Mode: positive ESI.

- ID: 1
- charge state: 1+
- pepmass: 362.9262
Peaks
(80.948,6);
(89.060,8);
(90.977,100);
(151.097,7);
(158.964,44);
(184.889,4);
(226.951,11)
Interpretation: Likely salt cluster ion: C5H5O10Na6+. Retention time: 413 s.

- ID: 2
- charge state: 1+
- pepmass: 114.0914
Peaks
(55.055,12) "C4H7+ loss of C2H5NO";
(56.050,24) "C3H6N+ loss of C3H6O";
(58.066,12) "C3H8N+ loss of C3H4O";
(59.037,14);
(70.065,54) "C4H8N+ loss of C2H4O";
(72.081,72) "C4H10N+ loss of C2H2O";
(73.076,65);
(74.060,10) "C3H8NO+ loss of C3H4";
(74.097,33);
(83.061,63);
(95.060,15);
(96.081,34) "C6H10N+ loss of H2O";
(97.076,21);
(114.091,100) "C6H12NO+ precursor"
Interpretation: C6H12NO+; most likely C6H11NO as [M+H]+. No structure assigned. Retention time: 414 s.

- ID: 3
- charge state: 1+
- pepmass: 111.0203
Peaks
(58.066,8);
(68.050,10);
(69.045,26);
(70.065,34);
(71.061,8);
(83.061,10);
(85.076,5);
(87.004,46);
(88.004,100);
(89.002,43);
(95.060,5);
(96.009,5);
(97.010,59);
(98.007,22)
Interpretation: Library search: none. No formula scored well. Retention time: 415 s.

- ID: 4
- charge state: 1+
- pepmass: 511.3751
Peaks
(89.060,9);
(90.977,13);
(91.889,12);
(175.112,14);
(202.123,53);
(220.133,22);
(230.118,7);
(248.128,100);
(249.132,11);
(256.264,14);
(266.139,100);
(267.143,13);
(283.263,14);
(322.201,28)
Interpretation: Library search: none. Formula candidates: C28H51N2O6+ 0.22. Small ions: 89.060 C4H9O2+. Retention time: 417 s.

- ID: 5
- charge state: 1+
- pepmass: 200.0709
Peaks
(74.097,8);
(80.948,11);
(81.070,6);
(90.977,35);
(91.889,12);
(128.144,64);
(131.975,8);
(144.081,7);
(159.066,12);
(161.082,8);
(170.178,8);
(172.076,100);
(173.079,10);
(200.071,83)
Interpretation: Tentative composition C12H10NO2+. This spectrum alone may not be enough to confirm it. Retention time: 417 s.

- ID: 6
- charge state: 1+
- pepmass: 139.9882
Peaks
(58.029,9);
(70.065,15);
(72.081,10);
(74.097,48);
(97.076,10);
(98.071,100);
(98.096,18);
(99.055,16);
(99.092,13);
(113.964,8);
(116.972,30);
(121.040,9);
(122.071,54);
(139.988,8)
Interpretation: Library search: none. No formula scored well. Retention time: 418 s.

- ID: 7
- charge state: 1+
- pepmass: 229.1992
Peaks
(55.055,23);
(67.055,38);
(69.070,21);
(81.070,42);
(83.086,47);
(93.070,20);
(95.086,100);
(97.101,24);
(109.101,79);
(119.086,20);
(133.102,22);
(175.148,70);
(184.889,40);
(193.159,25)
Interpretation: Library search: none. No formula scored well. Small ions: 97.101 C7H13+, 83.086 C6H11+, 69.070 C5H9+, 55.055 C4H7+. Retention time: 419 s.

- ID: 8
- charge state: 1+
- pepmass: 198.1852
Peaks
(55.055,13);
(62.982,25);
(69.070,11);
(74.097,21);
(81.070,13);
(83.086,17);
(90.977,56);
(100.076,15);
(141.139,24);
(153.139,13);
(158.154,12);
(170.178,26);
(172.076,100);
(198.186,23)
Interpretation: Tentative composition C12H24NO+. This spectrum alone may not be enough to confirm it. Some main peaks are unassigned, so the spectrum may be mixed. Retention time: 420 s.

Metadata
Organism: Ruminococcus gnavus
MS platform: Q Exactive
Preparation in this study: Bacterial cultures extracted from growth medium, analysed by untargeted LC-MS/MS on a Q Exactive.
Sample metadata: strain: G025152275 | Mediterraneibacter gnavus ATCC 29149; treatment: no bile acids (control); time: 0 h; material: bacterial culture
Title: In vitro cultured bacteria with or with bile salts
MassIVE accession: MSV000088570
